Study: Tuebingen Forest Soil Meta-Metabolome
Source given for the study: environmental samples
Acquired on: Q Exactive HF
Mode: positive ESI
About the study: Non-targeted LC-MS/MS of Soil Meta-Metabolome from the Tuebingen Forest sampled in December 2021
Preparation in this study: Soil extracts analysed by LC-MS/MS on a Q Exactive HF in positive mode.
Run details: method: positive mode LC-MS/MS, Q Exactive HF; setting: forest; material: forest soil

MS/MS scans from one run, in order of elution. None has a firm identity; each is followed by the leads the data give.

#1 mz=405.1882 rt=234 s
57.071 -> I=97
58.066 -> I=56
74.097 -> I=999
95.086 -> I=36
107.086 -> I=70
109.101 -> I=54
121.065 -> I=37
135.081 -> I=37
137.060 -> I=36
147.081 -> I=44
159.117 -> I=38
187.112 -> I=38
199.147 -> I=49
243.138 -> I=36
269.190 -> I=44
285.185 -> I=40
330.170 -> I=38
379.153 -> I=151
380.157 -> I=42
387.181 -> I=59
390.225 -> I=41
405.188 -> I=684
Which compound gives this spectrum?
Tentative composition C20H30NaO7+. Much of the strong signal is not assigned to this ion.

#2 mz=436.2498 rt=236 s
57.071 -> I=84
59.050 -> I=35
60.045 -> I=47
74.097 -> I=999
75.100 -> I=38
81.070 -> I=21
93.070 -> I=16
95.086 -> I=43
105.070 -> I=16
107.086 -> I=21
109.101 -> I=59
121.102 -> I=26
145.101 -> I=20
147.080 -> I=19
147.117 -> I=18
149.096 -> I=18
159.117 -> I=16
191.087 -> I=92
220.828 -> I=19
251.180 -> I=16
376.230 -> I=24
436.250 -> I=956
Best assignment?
Low-mass fragments fit 109.101 C8H13+, 74.097 C4H12N+. Formula: undetermined. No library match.

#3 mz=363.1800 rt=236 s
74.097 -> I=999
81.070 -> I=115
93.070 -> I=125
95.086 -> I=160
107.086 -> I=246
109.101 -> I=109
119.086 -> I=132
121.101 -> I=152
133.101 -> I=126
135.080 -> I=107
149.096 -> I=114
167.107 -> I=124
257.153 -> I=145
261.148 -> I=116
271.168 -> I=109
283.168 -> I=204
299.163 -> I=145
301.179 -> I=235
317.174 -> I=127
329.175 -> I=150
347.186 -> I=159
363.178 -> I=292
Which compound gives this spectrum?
Ion formula C20H27O6+; adduct and structure open.

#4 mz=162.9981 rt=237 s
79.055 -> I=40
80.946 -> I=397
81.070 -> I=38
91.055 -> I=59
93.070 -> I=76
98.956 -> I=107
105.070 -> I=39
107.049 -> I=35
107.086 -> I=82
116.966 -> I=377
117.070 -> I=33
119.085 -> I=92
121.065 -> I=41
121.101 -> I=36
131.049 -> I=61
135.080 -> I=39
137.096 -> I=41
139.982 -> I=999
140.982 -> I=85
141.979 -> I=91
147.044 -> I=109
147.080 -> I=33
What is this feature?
Likely inorganic or metal-containing ion. Estimated probability 0.80.

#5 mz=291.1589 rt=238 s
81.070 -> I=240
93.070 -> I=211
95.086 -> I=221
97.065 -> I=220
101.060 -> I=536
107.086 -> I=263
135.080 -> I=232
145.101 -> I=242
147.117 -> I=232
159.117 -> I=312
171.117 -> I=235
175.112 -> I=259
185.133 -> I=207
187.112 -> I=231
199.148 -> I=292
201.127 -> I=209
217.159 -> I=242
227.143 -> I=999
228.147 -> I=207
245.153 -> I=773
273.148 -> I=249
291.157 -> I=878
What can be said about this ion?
Neutral losses: H2O to 273.148, CH2O2 + H2O to 227.143, C2H2O3 to 217.159. Low-mass fragments fit 135.080 C9H11O+, 107.086 C8H11+, 101.060 C5H9O2+, 97.065 C6H9O+, 95.086 C7H11+, 93.070 C7H9+, 81.070 C6H9+. Formula: undetermined. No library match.

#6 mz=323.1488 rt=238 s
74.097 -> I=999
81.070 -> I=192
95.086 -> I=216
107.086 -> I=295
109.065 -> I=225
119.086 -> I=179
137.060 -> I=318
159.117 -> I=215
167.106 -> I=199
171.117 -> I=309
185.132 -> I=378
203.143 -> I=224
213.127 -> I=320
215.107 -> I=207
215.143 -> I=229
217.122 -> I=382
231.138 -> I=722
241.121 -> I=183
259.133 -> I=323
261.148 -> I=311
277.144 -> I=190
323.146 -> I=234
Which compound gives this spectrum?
Ion C17H23O6+, likely [M+H]+ of C17H22O6; structure open. Estimated probability 0.87.
Ranked candidates for C17H22O6 [M+H]+: CC(C)(C)C12CC3OC(=O)C4(CCCC34C13COC(=O)C3O)O2 (0.07) | CC1CCC23C4C(=O)OC2(OC2OC(=O)C4C2(C)C3(C)C)C1O (0.03) | none of these (0.90)
Assigned peaks: 81.070 C6H9+ | 95.086 C7H11+ | 107.086 C8H11+ | 109.065 C7H9O+ | 119.086 C9H11+ | 137.060 C8H9O2+ | 167.106 C10H15O2+ | 185.132 C14H17+ | 203.143 C14H19O+ | 213.127 C15H17O+ | 215.107 C14H15O2+ | 215.143 C15H19O+ | 217.122 C14H17O2+ | 231.138 C15H19O2+ (loss of C2H4O4) | 259.133 C16H19O3+ (loss of CH2O2 + H2O) | 261.148 C16H21O3+ (loss of CH2O3) | 277.144 C16H21O4+ (loss of CH2O2) | 323.146 C17H23O6+ (precursor)

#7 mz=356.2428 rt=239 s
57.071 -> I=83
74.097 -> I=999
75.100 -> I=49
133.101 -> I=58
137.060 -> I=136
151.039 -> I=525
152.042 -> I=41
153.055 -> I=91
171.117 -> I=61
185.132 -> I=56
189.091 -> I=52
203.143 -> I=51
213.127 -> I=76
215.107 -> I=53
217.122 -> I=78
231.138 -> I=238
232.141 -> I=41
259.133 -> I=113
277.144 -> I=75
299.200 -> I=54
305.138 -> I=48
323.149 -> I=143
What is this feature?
Ion formula C19H34NO5+; adduct and structure open. This scan alone may not settle the call. Estimated probability 0.94.
Assigned peaks: 57.071 C4H9+ | 137.060 C8H9O2+ | 151.039 C8H7O3+ | 153.055 C8H9O3+ | 185.132 C14H17+ | 189.091 C12H13O2+

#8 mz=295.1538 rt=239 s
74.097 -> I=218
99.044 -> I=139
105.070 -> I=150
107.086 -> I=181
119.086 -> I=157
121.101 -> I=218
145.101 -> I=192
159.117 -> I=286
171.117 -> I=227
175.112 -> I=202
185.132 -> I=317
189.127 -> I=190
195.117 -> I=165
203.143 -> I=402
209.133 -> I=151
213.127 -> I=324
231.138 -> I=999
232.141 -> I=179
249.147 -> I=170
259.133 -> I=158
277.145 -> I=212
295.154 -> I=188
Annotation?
Ion C16H23O5+, likely [M+H]+ of C16H22O5; structure open. This scan alone may not settle the call. Estimated probability 0.89.
Assigned peaks: 99.044 C5H7O2+ | 105.070 C8H9+ | 107.086 C8H11+ | 119.086 C9H11+ | 175.112 C12H15O+ | 185.132 C14H17+ | 189.127 C13H17O+ | 195.117 C15H15+ | 203.143 C14H19O+ (loss of C2H4O4) | 213.127 C15H17O+ (loss of CH6O4) | 231.138 C15H19O2+ (loss of CH2O2 + H2O) | 259.133 C16H19O3+ (loss of 2 H2O) | 277.145 C16H21O4+ (loss of H2O) | 295.154 C16H23O5+ (precursor)

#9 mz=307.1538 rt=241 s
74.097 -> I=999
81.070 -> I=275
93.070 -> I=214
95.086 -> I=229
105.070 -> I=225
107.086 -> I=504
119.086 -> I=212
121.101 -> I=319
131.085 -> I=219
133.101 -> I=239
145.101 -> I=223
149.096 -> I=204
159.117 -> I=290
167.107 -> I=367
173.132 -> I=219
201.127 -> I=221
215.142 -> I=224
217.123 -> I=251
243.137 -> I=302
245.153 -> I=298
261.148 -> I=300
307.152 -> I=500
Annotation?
Neutral losses: CH2O2 + H2O to 243.137. Low-mass fragments fit 167.107 C10H15O2+, 119.086 C9H11+, 107.086 C8H11+, 105.070 C8H9+, 95.086 C7H11+, 93.070 C7H9+, 81.070 C6H9+, 74.097 C4H12N+. Formula: undetermined. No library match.

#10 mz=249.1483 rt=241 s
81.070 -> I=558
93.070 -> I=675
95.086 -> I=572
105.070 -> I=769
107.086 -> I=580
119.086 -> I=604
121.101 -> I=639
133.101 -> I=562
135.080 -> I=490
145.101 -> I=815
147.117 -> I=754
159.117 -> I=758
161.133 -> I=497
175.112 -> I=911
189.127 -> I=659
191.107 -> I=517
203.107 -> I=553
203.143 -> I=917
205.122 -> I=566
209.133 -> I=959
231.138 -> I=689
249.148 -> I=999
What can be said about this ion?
Ion C15H21O3+, likely [M+H]+ of C15H20O3; structure open. Estimated probability 0.92.
Ranked candidates: Dihydroartemisinin, CC1CCC2C(C)C(O)OC3OC4(C)CCC1C32OO4 as [M+H-2H2O]+ (0.16) | C=C1CCC2C(C)C(=O)OC2C2C(=C)C(O)CC12 as [M+H]+ (0.03) | none of these (0.81)
Assigned peaks: 81.070 C6H9+ | 93.070 C7H9+ | 95.086 C7H11+ | 105.070 C8H9+ | 107.086 C8H11+ | 119.086 C9H11+ | 135.080 C9H11O+ | 161.133 C12H17+ (loss of C3H4O3) | 175.112 C12H15O+ (loss of C3H6O2) | 189.127 C13H17O+ (loss of C2H4O2) | 191.107 C12H15O2+ (loss of C3H6O) | 203.107 C13H15O2+ (loss of C2H6O) | 203.143 C14H19O+ (loss of CH2O2) | 205.122 C13H17O2+ (loss of C2H4O) | 231.138 C15H19O2+ (loss of H2O) | 249.148 C15H21O3+ (precursor)

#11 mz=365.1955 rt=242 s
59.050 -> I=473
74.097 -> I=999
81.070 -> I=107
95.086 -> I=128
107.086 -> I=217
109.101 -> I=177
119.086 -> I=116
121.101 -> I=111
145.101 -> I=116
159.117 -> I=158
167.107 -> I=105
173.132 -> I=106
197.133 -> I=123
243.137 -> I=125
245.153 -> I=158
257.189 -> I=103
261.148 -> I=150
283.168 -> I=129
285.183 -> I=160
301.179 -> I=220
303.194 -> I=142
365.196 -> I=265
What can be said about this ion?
Ion C20H29O6+, likely [M+H]+ of C20H28O6; structure open. Estimated probability 0.84.
Assigned peaks: 59.050 C3H7O+ | 81.070 C6H9+ | 95.086 C7H11+ | 107.086 C8H11+ | 109.101 C8H13+ | 119.086 C9H11+ | 167.107 C10H15O2+ | 197.133 C15H17+ | 261.148 C16H21O3+ | 365.196 C20H29O6+ (precursor)

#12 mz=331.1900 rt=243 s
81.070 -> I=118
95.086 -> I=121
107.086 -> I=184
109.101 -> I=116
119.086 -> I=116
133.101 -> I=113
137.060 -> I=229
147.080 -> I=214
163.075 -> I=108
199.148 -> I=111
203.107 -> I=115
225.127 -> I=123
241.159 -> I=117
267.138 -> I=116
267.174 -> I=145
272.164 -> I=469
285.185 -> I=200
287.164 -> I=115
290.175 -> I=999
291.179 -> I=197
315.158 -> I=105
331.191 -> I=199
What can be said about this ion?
Ion formula C20H27O4+; adduct and structure open. Estimated probability 0.98.
Assigned peaks: 81.070 C6H9+ | 95.086 C7H11+ | 107.086 C8H11+ | 109.101 C8H13+ | 119.086 C9H11+ | 137.060 C8H9O2+ | 163.075 C10H11O2+ | 199.148 C15H19+ | 203.107 C13H15O2+ | 225.127 C16H17O+ | 241.159 C17H21O+ (loss of C3H6O3) | 267.138 C18H19O2+ (loss of C2H8O2) | 267.174 C19H23O+ (loss of CH2O2 + H2O) | 285.185 C19H25O2+ (loss of CH2O2) | 287.164 C18H23O3+ (loss of C2H4O) | 331.191 C20H27O4+ (precursor)

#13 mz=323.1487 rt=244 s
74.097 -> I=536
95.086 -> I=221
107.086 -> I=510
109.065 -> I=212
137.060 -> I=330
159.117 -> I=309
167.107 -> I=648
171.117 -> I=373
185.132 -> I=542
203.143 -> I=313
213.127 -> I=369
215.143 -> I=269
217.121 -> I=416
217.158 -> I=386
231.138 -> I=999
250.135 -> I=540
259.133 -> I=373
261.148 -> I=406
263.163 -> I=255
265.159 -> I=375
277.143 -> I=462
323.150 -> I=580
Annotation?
Ion C17H23O6+, likely [M+H]+ of C17H22O6; structure open. Estimated probability 0.84.
Ranked candidates for C17H22O6 [M+H]+: CC(C)(C)C12CC3OC(=O)C4(CCCC34C13COC(=O)C3O)O2 (0.07) | CC1CCC23C4C(=O)OC2(OC2OC(=O)C4C2(C)C3(C)C)C1O (0.03) | none of these (0.90)
Assigned peaks: 95.086 C7H11+ | 107.086 C8H11+ | 109.065 C7H9O+ | 137.060 C8H9O2+ | 167.107 C10H15O2+ | 185.132 C14H17+ | 203.143 C14H19O+ | 213.127 C15H17O+ | 215.143 C15H19O+ | 217.158 C15H21O+ | 231.138 C15H19O2+ (loss of C2H4O4) | 259.133 C16H19O3+ (loss of CH2O2 + H2O) | 261.148 C16H21O3+ (loss of CH2O3) | 277.143 C16H21O4+ (loss of CH2O2) | 323.150 C17H23O6+ (precursor)

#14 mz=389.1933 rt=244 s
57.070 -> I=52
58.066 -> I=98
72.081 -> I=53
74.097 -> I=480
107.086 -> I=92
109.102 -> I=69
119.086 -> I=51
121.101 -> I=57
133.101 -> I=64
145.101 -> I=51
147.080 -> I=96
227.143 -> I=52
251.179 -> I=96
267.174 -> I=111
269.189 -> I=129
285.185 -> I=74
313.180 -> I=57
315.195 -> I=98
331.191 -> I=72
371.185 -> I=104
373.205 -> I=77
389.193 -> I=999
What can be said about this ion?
Low-mass fragments fit 119.086 C9H11+, 109.102 C8H13+, 107.086 C8H11+, 74.097 C4H12N+. Formula: undetermined. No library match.

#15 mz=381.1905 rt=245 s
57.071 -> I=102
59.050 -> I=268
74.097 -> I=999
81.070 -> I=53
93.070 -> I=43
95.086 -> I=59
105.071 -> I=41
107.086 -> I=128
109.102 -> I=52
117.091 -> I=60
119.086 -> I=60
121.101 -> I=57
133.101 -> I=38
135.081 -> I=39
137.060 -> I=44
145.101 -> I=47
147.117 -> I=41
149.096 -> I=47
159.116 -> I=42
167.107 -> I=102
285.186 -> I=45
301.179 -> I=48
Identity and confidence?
Ion C20H29O7+, likely [M+H]+ of C20H28O7; structure open. Much of the strong signal is not assigned to this ion.

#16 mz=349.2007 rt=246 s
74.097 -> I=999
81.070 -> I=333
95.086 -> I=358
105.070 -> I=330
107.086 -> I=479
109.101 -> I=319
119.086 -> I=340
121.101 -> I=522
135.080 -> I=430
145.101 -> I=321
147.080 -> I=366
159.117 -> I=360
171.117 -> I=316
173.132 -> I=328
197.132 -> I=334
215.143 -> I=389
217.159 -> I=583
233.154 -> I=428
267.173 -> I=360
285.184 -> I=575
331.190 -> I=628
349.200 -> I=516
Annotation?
Ion C20H29O5+, likely [M+H]+ of C20H28O5; structure open. Estimated probability 0.74.
Assigned peaks: 81.070 C6H9+ | 95.086 C7H11+ | 105.070 C8H9+ | 107.086 C8H11+ | 109.101 C8H13+ | 119.086 C9H11+ | 135.080 C9H11O+ | 197.132 C15H17+ | 215.143 C15H19O+ | 217.159 C15H21O+ | 233.154 C15H21O2+ | 285.184 C19H25O2+ (loss of CH2O2 + H2O) | 331.190 C20H27O4+ (loss of H2O) | 349.200 C20H29O5+ (precursor)

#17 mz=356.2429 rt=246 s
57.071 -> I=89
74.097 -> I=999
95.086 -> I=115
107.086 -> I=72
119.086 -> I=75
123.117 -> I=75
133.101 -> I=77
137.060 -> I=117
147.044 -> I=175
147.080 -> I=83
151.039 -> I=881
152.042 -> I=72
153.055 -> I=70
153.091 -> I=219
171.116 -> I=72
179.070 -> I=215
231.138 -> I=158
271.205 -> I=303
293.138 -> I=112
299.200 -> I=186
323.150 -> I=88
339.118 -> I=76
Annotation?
Ion formula C19H34NO5+; adduct and structure open. This scan alone may not settle the call. Estimated probability 0.94.
Assigned peaks: 57.071 C4H9+ | 95.086 C7H11+ | 107.086 C8H11+ | 119.086 C9H11+ | 123.117 C9H15+ | 137.060 C8H9O2+ | 147.044 C9H7O2+ | 151.039 C8H7O3+ | 153.055 C8H9O3+ | 153.091 C9H13O2+ | 179.070 C10H11O3+

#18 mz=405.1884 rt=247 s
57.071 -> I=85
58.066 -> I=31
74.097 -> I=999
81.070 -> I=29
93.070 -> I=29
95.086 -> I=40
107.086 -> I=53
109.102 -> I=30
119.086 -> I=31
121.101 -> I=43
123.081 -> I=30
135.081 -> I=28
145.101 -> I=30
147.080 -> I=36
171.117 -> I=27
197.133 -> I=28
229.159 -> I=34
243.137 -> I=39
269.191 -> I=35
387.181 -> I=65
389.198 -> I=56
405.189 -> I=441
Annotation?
Tentative composition C20H30NaO7+. Much of the strong signal is not assigned to this ion.

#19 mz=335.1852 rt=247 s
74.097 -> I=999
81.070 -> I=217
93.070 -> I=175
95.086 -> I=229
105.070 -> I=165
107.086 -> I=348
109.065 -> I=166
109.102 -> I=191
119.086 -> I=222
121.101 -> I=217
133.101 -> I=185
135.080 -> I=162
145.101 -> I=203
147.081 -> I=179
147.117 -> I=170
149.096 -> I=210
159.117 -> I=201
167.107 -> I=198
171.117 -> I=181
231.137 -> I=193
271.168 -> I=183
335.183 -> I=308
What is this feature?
Ion formula C19H27O5+; adduct and structure open. Estimated probability 1.00.
Assigned peaks: 81.070 C6H9+ | 93.070 C7H9+ | 95.086 C7H11+ | 105.070 C8H9+ | 107.086 C8H11+ | 109.065 C7H9O+ | 109.102 C8H13+ | 119.086 C9H11+ | 135.080 C9H11O+ | 167.107 C10H15O2+ | 231.137 C15H19O2+ | 335.183 C19H27O5+ (precursor)

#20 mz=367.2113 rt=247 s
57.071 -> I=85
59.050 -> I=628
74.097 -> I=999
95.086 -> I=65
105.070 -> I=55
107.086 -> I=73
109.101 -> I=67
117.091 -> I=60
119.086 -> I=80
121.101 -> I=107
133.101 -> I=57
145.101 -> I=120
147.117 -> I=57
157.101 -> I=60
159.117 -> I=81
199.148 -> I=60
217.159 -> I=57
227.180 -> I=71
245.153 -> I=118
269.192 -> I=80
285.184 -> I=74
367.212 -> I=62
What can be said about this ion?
Ion C20H31O6+, likely [M+H]+ of C20H30O6; structure open. Much of the strong signal is not assigned to this ion.

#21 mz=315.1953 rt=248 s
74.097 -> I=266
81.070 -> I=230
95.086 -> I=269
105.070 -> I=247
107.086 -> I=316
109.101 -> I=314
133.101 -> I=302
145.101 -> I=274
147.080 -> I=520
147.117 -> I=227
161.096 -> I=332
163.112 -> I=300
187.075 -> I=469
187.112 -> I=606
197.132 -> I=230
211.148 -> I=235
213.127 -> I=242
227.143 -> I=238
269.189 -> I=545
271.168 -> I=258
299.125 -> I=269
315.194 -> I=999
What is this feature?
[M+H]+ of C20H26O3; a weak lead is CC(C)c1ccc2c(c1)C(=O)CC1C(C)(C(=O)O)CCCC21C or something close to it. Class: Prenol lipids. Estimated probability 0.64.
Ranked candidates for C20H26O3 [M+H]+: CC(C)c1ccc2c(c1)C(=O)CC1C(C)(C(=O)O)CCCC21C (0.04) | 12-Oxograndiflorenic acid, C=C1CC23CCC4C(C)(C(=O)O)CCCC4(C)C2=CC(=O)C1C3 (0.04) | CC(C)c1ccc2c(c1)C(=O)CC1C(C)(OC=O)CCCC21C (0.04) | none of these (0.88)
Assigned peaks: 81.070 C6H9+ | 95.086 C7H11+ | 105.070 C8H9+ | 107.086 C8H11+ | 109.101 C8H13+ | 161.096 C11H13O+ | 163.112 C11H15O+ | 187.075 C12H11O2+ | 187.112 C13H15O+ | 197.132 C15H17+ | 211.148 C16H19+ | 213.127 C15H17O+ | 227.143 C16H19O+ (loss of C4H8O2) | 315.194 C20H27O3+ (precursor)

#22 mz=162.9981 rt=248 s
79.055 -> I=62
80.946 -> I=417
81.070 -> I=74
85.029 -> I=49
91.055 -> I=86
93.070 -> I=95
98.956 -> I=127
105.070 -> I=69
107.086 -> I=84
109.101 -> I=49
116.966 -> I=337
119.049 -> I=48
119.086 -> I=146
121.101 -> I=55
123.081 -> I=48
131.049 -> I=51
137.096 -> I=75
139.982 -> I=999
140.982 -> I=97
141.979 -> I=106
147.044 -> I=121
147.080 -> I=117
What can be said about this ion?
Likely inorganic or metal-containing ion. This scan alone may not settle the call. Estimated probability 0.78.
